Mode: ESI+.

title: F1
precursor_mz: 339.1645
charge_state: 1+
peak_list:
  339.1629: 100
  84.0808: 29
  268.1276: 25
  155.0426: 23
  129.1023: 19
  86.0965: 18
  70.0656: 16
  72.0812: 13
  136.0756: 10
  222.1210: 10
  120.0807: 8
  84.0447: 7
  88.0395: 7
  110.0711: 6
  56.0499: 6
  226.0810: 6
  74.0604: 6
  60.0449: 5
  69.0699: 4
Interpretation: Ion formula probably C13H24N4NaO5+. Confidence 0.53. Eluted at 0.5 min.
Peak formulas, by exact mass: 56.0499: C3H6N+ | 60.0449: C2H6NO+ | 69.0699: C5H9+ | 70.0656: C4H8N+ | 72.0812: C4H10N+ | 74.0604: C3H8NO+ | 84.0447: C4H6NO+ | 84.0808: C5H10N+ | 86.0965: C5H12N+ | 88.0395: C3H6NO2+ | 110.0711: C5H8N3+ | 120.0807: C8H10N+ | 129.1023: C6H13N2O+ | 136.0756: C8H10NO+ | 155.0426: C4H8N2NaO3+ | 222.1210: C9H17N3NaO2+ | 268.1276: C10H19N3NaO4+ (loss of C3H5NO) | 339.1629: C13H24N4NaO5+ precursor

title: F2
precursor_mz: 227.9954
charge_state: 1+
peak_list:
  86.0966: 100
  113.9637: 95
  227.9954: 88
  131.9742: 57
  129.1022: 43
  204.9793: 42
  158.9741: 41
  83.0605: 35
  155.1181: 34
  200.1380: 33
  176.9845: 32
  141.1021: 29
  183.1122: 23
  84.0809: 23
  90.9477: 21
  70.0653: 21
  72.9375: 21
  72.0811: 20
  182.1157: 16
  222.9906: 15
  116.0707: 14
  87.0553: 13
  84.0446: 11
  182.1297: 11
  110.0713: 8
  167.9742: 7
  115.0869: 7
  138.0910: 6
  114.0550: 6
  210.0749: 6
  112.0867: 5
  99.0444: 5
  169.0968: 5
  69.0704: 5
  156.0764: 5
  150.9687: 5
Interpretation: Probably not a sample metabolite as such: iron adduct ion, FeC7H10NO4+. Confidence 0.79. Eluted at 0.5 min.

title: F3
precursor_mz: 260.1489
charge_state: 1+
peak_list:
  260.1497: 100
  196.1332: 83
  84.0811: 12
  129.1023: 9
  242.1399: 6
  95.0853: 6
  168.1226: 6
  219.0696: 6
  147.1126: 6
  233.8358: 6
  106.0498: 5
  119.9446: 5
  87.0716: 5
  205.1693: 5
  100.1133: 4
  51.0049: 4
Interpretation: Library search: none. Formula candidates: C12H22NO5+, score 0.81. The first would be C12H21NO5 as [M+H]+. Under C12H22NO5+: assigned ions: 196.1332 C11H18NO2+, 106.0498 C3H8NO3+, 95.0853 C7H11+, 84.0811 C5H10N+. Losses from the precursor: CH2O2 + H2O to 196.1332. Eluted at 1.2 min.

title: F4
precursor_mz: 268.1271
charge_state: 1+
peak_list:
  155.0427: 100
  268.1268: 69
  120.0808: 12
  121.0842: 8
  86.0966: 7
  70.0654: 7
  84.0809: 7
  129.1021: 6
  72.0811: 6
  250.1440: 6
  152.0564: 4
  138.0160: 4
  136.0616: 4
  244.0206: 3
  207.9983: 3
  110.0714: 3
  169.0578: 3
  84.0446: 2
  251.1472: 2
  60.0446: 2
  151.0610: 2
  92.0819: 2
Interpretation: C10H19N3NaO4+; most likely C10H19N3O4 as [M+Na]+. No structure assigned. Class: Carboxylic acids and derivatives. Confidence 0.84. Eluted at 0.5 min.
Possible structures for C10H19N3O4 [M+Na]+ (probability): Ile-Asn, CCC(C)C(N)C(=O)NC(CC(N)=O)C(=O)O 9% | leucylasparagine, CC(C)CC(N)C(=O)NC(CC(N)=O)C(=O)O 5% | something else 86%
Peak formulas, by exact mass: 70.0654: C4H8N+ | 72.0811: C4H10N+ | 84.0809: C5H10N+ | 86.0966: C5H12N+ | 120.0808: C8H10N+ | 129.1021: C6H13N2O+ | 138.0160: C4H5NNaO3+ | 155.0427: C4H8N2NaO3+ | 268.1268: C10H19N3NaO4+ precursor

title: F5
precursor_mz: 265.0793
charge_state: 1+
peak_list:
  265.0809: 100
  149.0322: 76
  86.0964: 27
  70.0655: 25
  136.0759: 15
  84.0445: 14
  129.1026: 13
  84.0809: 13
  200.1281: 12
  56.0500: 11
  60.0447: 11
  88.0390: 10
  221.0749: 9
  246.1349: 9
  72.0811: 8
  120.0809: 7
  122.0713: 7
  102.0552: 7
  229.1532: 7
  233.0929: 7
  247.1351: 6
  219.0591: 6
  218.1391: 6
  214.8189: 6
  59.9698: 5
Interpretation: [M+Na]+ of C10H14N2O5; best candidate, uncertain: Thymidine, Cc1cn(C2CC(O)C(CO)O2)c(=O)[nH]c1=O. Class: Pyrimidine nucleosides. This scan alone may not settle the call. Confidence 0.63. Eluted at 0.5 min.
Possible structures for C10H14N2O5 [M+Na]+ (probability): Thymidine, Cc1cn(C2CC(O)C(CO)O2)c(=O)[nH]c1=O 63% | Cc1cn(C2OCC(O)C2CO)c(=O)nc1O 4% | something else 33%
Peak formulas, by exact mass: 56.0500: C3H6N+ | 60.0447: C2H6NO+ | 70.0655: C4H8N+ | 72.0811: C4H10N+ | 84.0445: C4H6NO+ | 84.0809: C5H10N+ | 86.0964: C5H12N+ | 88.0390: C3H6NO2+ | 102.0552: C4H8NO2+ | 120.0809: C8H10N+ | 129.1026: C6H13N2O+ | 136.0759: C8H10NO+ | 149.0322: C5H6N2NaO2+ | 265.0809: C10H14N2NaO5+ precursor

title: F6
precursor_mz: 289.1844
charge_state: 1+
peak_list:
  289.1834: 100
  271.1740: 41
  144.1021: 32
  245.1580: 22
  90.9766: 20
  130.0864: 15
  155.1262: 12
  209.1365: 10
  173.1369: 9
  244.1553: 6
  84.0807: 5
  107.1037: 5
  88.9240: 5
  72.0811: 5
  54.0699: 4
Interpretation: Ion formula probably C14H26NO5+. What was isolated is the M+1 isotope of that ion. Eluted at 1.2 min.

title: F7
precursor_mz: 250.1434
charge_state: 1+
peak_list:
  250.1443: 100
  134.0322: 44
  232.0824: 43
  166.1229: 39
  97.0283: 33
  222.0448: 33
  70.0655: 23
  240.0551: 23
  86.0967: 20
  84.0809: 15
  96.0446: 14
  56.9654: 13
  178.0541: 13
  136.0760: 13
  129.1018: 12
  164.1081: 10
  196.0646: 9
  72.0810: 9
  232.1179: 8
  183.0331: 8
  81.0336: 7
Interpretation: Ion formula probably C14H20NO3+. This scan alone may not settle the call. Eluted at 0.5 min.

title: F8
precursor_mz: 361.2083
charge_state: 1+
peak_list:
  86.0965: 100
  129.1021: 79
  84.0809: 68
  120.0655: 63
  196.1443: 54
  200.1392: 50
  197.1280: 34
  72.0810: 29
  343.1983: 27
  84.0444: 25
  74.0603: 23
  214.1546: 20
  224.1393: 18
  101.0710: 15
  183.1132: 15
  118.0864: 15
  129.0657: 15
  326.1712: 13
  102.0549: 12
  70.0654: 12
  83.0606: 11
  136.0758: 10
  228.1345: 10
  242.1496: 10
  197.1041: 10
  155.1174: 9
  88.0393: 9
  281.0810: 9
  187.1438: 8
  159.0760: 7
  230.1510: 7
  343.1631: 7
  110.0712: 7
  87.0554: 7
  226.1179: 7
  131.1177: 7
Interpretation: [M+H]+ of C15H28N4O6; a weak lead is Gln-Leu-Thr, CC(C)CC(NC(=O)C(N)CCC(N)=O)C(=O)NC(C(=O)O)C(C)O or something close to it. Confidence 0.50. Eluted at 0.5 min.
Peak formulas, by exact mass: 70.0654: C4H8N+ | 72.0810: C4H10N+ | 74.0603: C3H8NO+ | 83.0606: C4H7N2+ | 84.0444: C4H6NO+ | 84.0809: C5H10N+ | 86.0965: C5H12N+ | 87.0554: C3H7N2O+ | 88.0393: C3H6NO2+ | 101.0710: C4H9N2O+ | 102.0549: C4H8NO2+ | 110.0712: C5H8N3+ | 118.0864: C5H12NO2+ | 120.0655: C4H10NO3+ | 129.0657: C5H9N2O2+ | 129.1021: C6H13N2O+ | 131.1177: C6H15N2O+ | 136.0758: C8H10NO+ | 155.1174: C8H15N2O+ | 159.0760: C6H11N2O3+ | 183.1132: C9H15N2O2+ | 187.1438: C9H19N2O2+ | 196.1443: C10H18N3O+ | 197.1041: C8H13N4O2+ | 197.1280: C10H17N2O2+ | 200.1392: C9H18N3O2+ | 214.1546: C10H20N3O2+ | 224.1393: C11H18N3O2+ | 226.1179: C10H16N3O3+ | 228.1345: C10H18N3O3+ | 242.1496: C11H20N3O3+ | 326.1712: C15H24N3O5+ (loss of H2O + NH3) | 343.1983: C15H27N4O5+ (loss of H2O)

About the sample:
Organism: Homo sapiens
MS platform: Q Exactive
Sample: material: feces; time: 14 days after diet start; treatment: Rox diet; clinical group: rheumatoid arthritis
Title: Pilot Data - Human Rheumatoid arthritis
